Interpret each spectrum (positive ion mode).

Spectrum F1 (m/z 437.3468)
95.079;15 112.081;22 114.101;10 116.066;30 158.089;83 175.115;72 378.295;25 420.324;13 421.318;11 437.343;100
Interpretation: The ion is C24H45N4O3+. This scan alone may not settle the call. Some main peaks are unassigned, so the spectrum may be mixed. Retention time: 326 s.

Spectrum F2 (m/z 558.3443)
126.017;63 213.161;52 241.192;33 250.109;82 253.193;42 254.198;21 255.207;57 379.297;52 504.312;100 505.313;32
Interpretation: [M+H]+ of C29H51NO7S; a weak lead is CC(CCCC(C)C1CCC2C3C(O)CC4CC(O)CCC4(C)C3CC(O)C12C)C(=O)NCCS(=O)(=O)O or something close to it. Estimated probability 0.52. Retention time: 291 s.
Peaks:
126.017 = C5H4NO3+
213.161 = C16H21+
241.192 = C18H25+
250.109 = C10H20NO4S+
253.193 = C19H25+
255.207 = C19H27+
504.312 = C29H46NO4S+ loss of 3 H2O
Chance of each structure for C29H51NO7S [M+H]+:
CC(CCCC(C)C1CCC2C3C(O)CC4CC(O)CCC4(C)C3CC(O)C12C)C(=O)NCCS(=O)(=O)O: 27%
CC(CCCC(C)C1C(O)CC2C3C(O)CC4CC(O)CCC4(C)C3CCC21C)C(=O)NCCS(=O)(=O)O (in silico): 6%
CC(CCCC(C)C1CCC2C3C(O)CC4CC(O)CC(O)C4(C)C3CCC12C)C(=O)NCCS(=O)(=O)O: 5%
other: 62%

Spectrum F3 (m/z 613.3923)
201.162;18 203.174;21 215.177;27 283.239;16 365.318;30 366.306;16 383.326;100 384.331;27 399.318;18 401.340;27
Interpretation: Ion C33H57O10+, likely [M+H]+ of C33H56O10; structure open. This scan alone may not settle the call. Estimated probability 0.75. Retention time: 309 s.
Peaks:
201.162 = C15H21+
215.177 = C16H23+
283.239 = C21H31+
383.326 = C27H43O+
399.318 = C27H43O2+
401.340 = C27H45O2+

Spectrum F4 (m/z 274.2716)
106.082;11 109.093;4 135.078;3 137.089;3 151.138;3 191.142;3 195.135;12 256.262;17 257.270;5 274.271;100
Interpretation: Ion formula probably C16H36NO2+. Retention time: 285 s.

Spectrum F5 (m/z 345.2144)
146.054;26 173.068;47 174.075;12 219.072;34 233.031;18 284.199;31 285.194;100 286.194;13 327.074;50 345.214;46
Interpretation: Ion formula probably C20H29N2O3+. This scan alone may not settle the call. Estimated probability 0.72. Retention time: 300 s.
Peaks:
173.068 = C10H9N2O+
219.072 = C11H11N2O3+
284.199 = C19H26NO+ loss of CH3NO2
285.194 = C18H25N2O+ loss of C2H4O2
345.214 = C20H29N2O3+ precursor

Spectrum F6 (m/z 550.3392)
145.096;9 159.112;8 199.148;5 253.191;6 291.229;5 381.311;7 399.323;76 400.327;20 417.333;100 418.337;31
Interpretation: Likely 5b-Cyprinol sulfate, CC(CCCC(CO)COS(=O)(=O)O)C1CCC2C3C(O)CC4CC(O)CCC4(C)C3CC(O)C12C or a close isomer (C27H48O8S, [M+NH4]+). Estimated probability 0.80. Retention time: 289 s.
Peaks:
253.191 = C19H25+
381.311 = C24H45OS+
399.323 = C24H47O2S+
417.333 = C24H49O3S+
Chance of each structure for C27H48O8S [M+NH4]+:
5b-Cyprinol sulfate, CC(CCCC(CO)COS(=O)(=O)O)C1CCC2C3C(O)CC4CC(O)CCC4(C)C3CC(O)C12C: 36%
CC(C)C(O)CCC(C)C1CC(OS(=O)(=O)O)C2C3CC(O)C4(O)CC(O)CCC4(C)C3CCC12C: 5%
other: 59%

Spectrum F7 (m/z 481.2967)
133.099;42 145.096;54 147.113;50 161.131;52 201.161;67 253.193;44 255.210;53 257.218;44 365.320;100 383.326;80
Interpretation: Ion C27H45O5S+, likely [M+H-2H2O]+ of C27H48O7S; structure open. Class: Steroids and steroid derivatives. Estimated probability 0.80. Retention time: 323 s.
Peaks:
133.099 = C10H13+
161.131 = C12H17+
201.161 = C15H21+
253.193 = C19H25+
365.320 = C24H45S+
383.326 = C27H43O+ loss of H2O4S

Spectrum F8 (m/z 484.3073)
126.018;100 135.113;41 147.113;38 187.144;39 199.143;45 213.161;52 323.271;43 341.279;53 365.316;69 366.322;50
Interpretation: Likely Taurolithocholic acid, CC(CCC(=O)NCCS(=O)(=O)O)C1CCC2C3CCC4CC(O)CCC4(C)C3CCC12C or a close isomer (C26H45NO5S, [M+H]+). Estimated probability 0.89. Retention time: 318 s.
Peaks:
126.018 = C5H4NO3+
213.161 = C16H21+
341.279 = C24H37O+
365.316 = C24H45S+
Chance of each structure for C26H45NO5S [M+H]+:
Taurolithocholic acid, CC(CCC(=O)NCCS(=O)(=O)O)C1CCC2C3CCC4CC(O)CCC4(C)C3CCC12C: 38%
CC1CCC2(C)C(C1)CC(O)C1C3CCC(C(C)CCC(=O)NCCS(=O)(=O)O)C3CCC12: 6%
CC(CCC(=O)NCCS(=O)(=O)O)C1CCC2C3C(O)CC4CCCCC4(C)C3CCC12C: 5%
CC(CCC(=O)NCCS(=O)(=O)O)C1CCC2C3CCC4CC(O)CCC4(C)C3CC(C)C12: 3%
other: 48%

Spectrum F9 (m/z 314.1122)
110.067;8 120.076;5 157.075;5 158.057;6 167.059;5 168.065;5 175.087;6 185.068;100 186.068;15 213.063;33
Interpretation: Tentatively CC(O)C(NC(=O)c1cc2c(cn1)[nH]c1ccccc12)C(=O)O (C16H15N3O4, [M+H]+). Estimated probability 0.66. Retention time: 214 s.
Peaks:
157.075 = C10H9N2+
158.057 = C10H8NO+
167.059 = C11H7N2+
168.065 = C8H10NO3+
185.068 = C11H9N2O+
213.063 = C12H9N2O2+
Chance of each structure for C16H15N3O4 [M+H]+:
CC(O)C(NC(=O)c1cc2c(cn1)[nH]c1ccccc12)C(=O)O: 66%
other: 34%

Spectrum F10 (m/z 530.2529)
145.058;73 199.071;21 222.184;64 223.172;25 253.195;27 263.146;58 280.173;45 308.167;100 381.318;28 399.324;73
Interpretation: Fragments with one fitting formula: 145.058 C5H9N2O3+. Retention time: 283 s.

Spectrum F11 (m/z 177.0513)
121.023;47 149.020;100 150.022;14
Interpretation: Ion formula probably C8H10NaO3+. This scan alone may not settle the call. Estimated probability 0.76. Retention time: 293 s.
Peaks:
121.023 = C5H6NaO2+ loss of C3H4O
149.020 = C6H6NaO3+ loss of C2H4

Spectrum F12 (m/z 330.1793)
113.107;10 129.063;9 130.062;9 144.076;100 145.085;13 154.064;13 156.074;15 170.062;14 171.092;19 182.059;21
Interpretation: Ion formula probably C18H24N3O3+. This ion alone may not settle the call. Estimated probability 0.51. Retention time: 223 s.
Peaks:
113.107 = C6H13N2+
129.063 = C5H9N2O2+
130.062 = C9H8N+
144.076 = C5H10N3O2+
145.085 = C7H13O3+
154.064 = C11H8N+
156.074 = C6H10N3O2+
182.059 = C12H8NO+

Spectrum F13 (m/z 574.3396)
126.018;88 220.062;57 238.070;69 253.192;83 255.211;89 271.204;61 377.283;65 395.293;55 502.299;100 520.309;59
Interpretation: The ion is C29H52NO8S+. Class: Steroids and steroid derivatives. Estimated probability 1.00. Retention time: 254 s.
Peaks:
126.018 = C5H4NO3+
220.062 = C8H14NO4S+
253.192 = C19H25+
520.309 = C29H46NO5S+ loss of 3 H2O

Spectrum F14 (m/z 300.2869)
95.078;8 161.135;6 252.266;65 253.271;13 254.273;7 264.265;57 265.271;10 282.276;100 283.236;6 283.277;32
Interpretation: Ion C18H38NO2+, likely [M+H]+ of C18H37NO2; structure open. This scan alone may not settle the call. Estimated probability 0.80. Retention time: 324 s.
Peaks:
252.266 = C17H34N+ loss of CH4O2
264.265 = C18H34N+ loss of 2 H2O
282.276 = C18H36NO+ loss of H2O

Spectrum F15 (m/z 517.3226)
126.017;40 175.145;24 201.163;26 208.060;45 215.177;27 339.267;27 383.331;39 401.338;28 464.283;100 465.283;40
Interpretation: Ion C27H49O7S+, likely [M+H]+ of C27H48O7S; structure open. This scan alone may not settle the call. Estimated probability 0.82. Retention time: 313 s.
Peaks:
175.145 = C13H19+
215.177 = C16H23+
383.331 = C24H47OS+
401.338 = C24H49O2S+
Chance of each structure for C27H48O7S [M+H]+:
CC(CCCC(C)C1CCC2C3C(O)CC4CC(O)CCC4(C)C3CC(O)C12C)COS(=O)(=O)O (in silico): 12%
other: 88%

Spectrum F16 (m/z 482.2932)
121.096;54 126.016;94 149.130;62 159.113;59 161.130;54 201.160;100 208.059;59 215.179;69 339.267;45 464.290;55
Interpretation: Ion formula probably C26H44NO5S+. This ion alone may not settle the call. Estimated probability 0.78. Retention time: 309 s.
Peaks:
126.016 = C5H4NO3+
149.130 = C11H17+
161.130 = C12H17+
201.160 = C15H21+
208.059 = C10H10NO4+

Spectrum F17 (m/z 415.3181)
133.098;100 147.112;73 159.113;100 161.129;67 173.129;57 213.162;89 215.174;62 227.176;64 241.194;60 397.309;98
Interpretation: The ion is C27H43O3+. Estimated probability 1.00. Retention time: 308 s.
Peaks:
133.098 = C10H13+
161.129 = C12H17+
173.129 = C13H17+
213.162 = C16H21+
227.176 = C17H23+
241.194 = C18H25+
397.309 = C27H41O2+ loss of H2O

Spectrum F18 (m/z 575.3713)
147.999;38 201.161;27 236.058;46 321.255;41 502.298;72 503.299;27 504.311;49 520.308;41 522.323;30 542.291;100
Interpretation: Ion formula probably C29H55N2O7S+. Class: Steroids and steroid derivatives. This scan alone may not settle the call. Estimated probability 0.88. Retention time: 297 s.
Peaks:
201.161 = C15H21+
236.058 = C8H14NO5S+
504.311 = C29H46NO4S+ loss of H9NO3
522.323 = C29H48NO5S+ loss of 2 H2O + NH3

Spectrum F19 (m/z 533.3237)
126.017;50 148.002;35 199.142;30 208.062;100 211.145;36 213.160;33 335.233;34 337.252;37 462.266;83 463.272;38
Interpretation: Likely Taurocholic acid, CC(CCC(=O)NCCS(=O)(=O)O)C1CCC2C3C(O)CC4CC(O)CCC4(C)C3CC(O)C12C or a close isomer (C26H45NO7S, [M+NH4]+). Class: Steroids and steroid derivatives. Estimated probability 0.78. Retention time: 235 s.
Peaks:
126.017 = C5H4NO3+
199.142 = C10H19N2O2+
208.062 = C7H14NO4S+
211.145 = C16H19+
462.266 = C26H40NO4S+ loss of H9NO3
463.272 = C23H43O7S+ loss of C3H6N2
Chance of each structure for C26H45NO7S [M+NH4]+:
CC(CCC(=O)NCCS(=O)(=O)O)C1CCC2C3(O)CCC4CC(O)CCC4(C)C3CC(O)C12C: 10%
CC(CCC(=O)NCCS(=O)(=O)O)C1CCC2(O)C3C(O)CC4CC(O)CCC4(C)C3CCC12C: 8%
CC(CCC(=O)NCCS(=O)(=O)O)C1C(O)CC2C3C(O)CC4CC(O)CCC4(C)C3CCC21C: 7%
Taurocholic acid, CC(CCC(=O)NCCS(=O)(=O)O)C1CCC2C3C(O)CC4CC(O)CCC4(C)C3CC(O)C12C: 5%
CC(CCC(=O)NCCS(=O)(=O)O)C1CCC2C3C(O)CC4CC(O)CCC4(C)C3(O)CCC12C: 4%
other: 66%

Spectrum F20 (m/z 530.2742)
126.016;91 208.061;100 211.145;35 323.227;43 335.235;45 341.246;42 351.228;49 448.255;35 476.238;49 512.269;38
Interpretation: Ion formula probably C26H44NO8S+. Estimated probability 0.76. Retention time: 222 s.
Peaks:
126.016 = C5H4NO3+
208.061 = C7H14NO4S+
211.145 = C16H19+
476.238 = C26H38NO5S+ loss of 3 H2O

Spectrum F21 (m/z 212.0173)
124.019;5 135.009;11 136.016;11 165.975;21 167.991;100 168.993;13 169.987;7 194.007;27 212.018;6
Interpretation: Likely 2-(1,3-benzothiazol-2-ylsulfanyl)ethanol, OCCSc1nc2ccccc2s1 (C9H9NOS2, [M+H]+). Class: Benzothiazoles. Estimated probability 0.73. Retention time: 246 s.
Peaks:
124.019 = C6H6NS+ loss of C3H4OS
165.975 = C7H4NS2+ loss of C2H6O
167.991 = C7H6NS2+ loss of C2H4O
194.007 = C9H8NS2+ loss of H2O
212.018 = C9H10NOS2+ precursor
Chance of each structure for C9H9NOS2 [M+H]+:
2-(1,3-benzothiazol-2-ylsulfanyl)ethanol, OCCSc1nc2ccccc2s1: 73%
1-(1,3-benzothiazol-2-ylsulfanyl)ethanol, CC(O)Sc1nc2ccccc2s1: 3%
2-(2,1-benzothiazol-3-ylsulfanyl)ethanol, OCCSc1snc2ccccc12: 3%
other: 21%

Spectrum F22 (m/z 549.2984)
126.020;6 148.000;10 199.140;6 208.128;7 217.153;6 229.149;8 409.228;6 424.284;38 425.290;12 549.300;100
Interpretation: Candidate ion formulas, none certain: C29H45N2O6S+, score 0.10. Retention time: 231 s.

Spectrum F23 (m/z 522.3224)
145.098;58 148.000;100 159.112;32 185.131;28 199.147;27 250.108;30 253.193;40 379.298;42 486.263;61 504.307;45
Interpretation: Ion C29H48NO5S+, likely [M+H-2H2O]+ of C29H51NO7S; structure open. Class: Steroids and steroid derivatives. This scan alone may not settle the call. Estimated probability 0.74. Retention time: 296 s.
Peaks:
185.131 = C14H17+
253.193 = C19H25+
504.307 = C29H46NO4S+ loss of H2O

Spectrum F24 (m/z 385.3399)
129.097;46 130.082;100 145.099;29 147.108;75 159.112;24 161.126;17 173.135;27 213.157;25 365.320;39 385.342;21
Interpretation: Ion formula probably C22H45N2O3+. Retention time: 327 s.

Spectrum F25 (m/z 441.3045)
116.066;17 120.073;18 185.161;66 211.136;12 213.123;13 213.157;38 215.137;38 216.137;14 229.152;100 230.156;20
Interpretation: Ion formula probably C22H41N4O5+. Estimated probability 0.78. Retention time: 212 s.
Peaks:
211.136 = C6H19N4O4+
213.157 = C11H21N2O2+
215.137 = C10H19N2O3+
216.137 = C14H18NO+
229.152 = C11H21N2O3+

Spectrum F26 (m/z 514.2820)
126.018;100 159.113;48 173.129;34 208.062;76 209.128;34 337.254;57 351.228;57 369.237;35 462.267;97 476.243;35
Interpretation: Ion C26H44NO7S+, likely [M+H]+ of C26H43NO7S; structure open. Class: Steroids and steroid derivatives. Estimated probability 0.82. Retention time: 231 s.
Peaks:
126.018 = C5H4NO3+
173.129 = C13H17+
208.062 = C7H14NO4S+
369.237 = C24H33O3+

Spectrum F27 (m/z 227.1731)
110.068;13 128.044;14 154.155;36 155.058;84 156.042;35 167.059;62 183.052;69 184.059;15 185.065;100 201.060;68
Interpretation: Ion formula probably C12H23N2O2+. This scan alone may not settle the call. Some main peaks are unassigned, so the spectrum may be mixed. Retention time: 217 s.

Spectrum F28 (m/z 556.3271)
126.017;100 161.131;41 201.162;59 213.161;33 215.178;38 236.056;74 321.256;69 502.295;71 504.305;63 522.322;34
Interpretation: Ion C29H50NO7S+, likely [M+H]+ of C29H49NO7S; structure open. Class: Steroids and steroid derivatives. Estimated probability 0.81. Retention time: 299 s.
Peaks:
126.017 = C5H4NO3+
161.131 = C12H17+
201.162 = C15H21+
213.161 = C16H21+
215.178 = C16H23+
236.056 = C8H14NO5S+
321.256 = C21H37S+
502.295 = C29H44NO4S+ loss of 3 H2O
Chance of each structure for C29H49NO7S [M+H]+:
CC(C(=O)CCC(C)C1CCC2C3C(O)CC4CC(O)CCC4(C)C3CCC12C)C(=O)NCCS(=O)(=O)O (in silico): 23%
other: 77%

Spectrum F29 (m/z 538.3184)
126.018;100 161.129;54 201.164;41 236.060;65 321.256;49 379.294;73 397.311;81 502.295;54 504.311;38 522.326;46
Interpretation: Ion formula probably C29H48NO6S+. Estimated probability 0.88. Retention time: 303 s.
Peaks:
126.018 = C5H4NO3+
161.129 = C12H17+
379.294 = C27H39O+
397.311 = C24H45O2S+
502.295 = C29H44NO4S+ loss of 2 H2O
Chance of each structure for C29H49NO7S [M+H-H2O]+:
CC(C(=O)CCC(C)C1CCC2C3C(O)CC4CC(O)CCC4(C)C3CCC12C)C(=O)NCCS(=O)(=O)O (in silico): 10%
other: 90%

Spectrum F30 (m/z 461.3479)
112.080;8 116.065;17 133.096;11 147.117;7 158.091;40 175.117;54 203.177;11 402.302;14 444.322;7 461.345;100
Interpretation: Tentatively the lipid FA 20:4 amide of arginine (C26H44N4O3, [M+H]+). Estimated probability 0.51. Retention time: 327 s.
Peaks:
133.096 = C5H13N2O2+
147.117 = C11H15+
158.091 = C6H12N3O2+
175.117 = C6H15N4O2+
203.177 = C15H23+
444.322 = C26H42N3O3+ loss of NH3
461.345 = C26H45N4O3+ precursor

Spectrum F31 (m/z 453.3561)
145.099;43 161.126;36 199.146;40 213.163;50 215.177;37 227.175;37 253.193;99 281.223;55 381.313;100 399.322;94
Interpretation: 5beta-cholestane-3alpha,7alpha,12alpha,24,26-pentol, CC(CO)C(O)CCC(C)C1CCC2C3C(O)CC4CC(O)CCC4(C)C3CC(O)C12C or a close isomer (C27H48O5, [M+H]+). Retention time: 305 s.

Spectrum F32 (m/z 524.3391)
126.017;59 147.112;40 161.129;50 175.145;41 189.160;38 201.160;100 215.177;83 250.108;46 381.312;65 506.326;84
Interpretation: [M+H-H2O]+ of C29H51NO6S; a weak lead is 3alpha,7alpha-dihydroxy-5beta-cholestan-26-oyl taurine, CC(CCCC(C)C1CCC2C3C(O)CC4CC(O)CCC4(C)C3CCC12C)C(=O)NCCS(=O)(=O)O or something close to it. Class: Steroids and steroid derivatives. Estimated probability 0.51. Retention time: 318 s.
Peaks:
126.017 = C5H4NO3+
161.129 = C12H17+
175.145 = C13H19+
189.160 = C14H21+
201.160 = C15H21+
215.177 = C16H23+
506.326 = C29H48NO4S+ loss of H2O
Chance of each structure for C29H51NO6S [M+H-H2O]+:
3alpha,7alpha-dihydroxy-5beta-cholestan-26-oyl taurine, CC(CCCC(C)C1CCC2C3C(O)CC4CC(O)CCC4(C)C3CCC12C)C(=O)NCCS(=O)(=O)O: 41%
other: 59%

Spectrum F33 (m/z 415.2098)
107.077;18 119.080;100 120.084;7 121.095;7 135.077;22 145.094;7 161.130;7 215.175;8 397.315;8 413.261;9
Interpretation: Ion C24H31O6+, likely [M+H]+ of C24H30O6; structure open. Some main peaks are unassigned, so the spectrum may be mixed. Retention time: 324 s.

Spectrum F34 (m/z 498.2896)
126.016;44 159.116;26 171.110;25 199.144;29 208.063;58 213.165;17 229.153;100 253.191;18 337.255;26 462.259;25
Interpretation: The ion is C26H44NO6S+. Estimated probability 1.00. Retention time: 227 s.
Peaks:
126.016 = C5H4NO3+
159.116 = C12H15+
199.144 = C15H19+
208.063 = C7H14NO4S+
213.165 = C13H25S+
253.191 = C19H25+
462.259 = C26H40NO4S+ loss of 2 H2O

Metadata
Source given for the study: animalia
Acquired on: maXis
Preparation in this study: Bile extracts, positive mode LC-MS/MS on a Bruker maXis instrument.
Method: positive mode LC-MS/MS, maXis
Material: bile
Study: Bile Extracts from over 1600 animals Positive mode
Keywords: Bile Acids, Animals, Bile Salts
MassIVE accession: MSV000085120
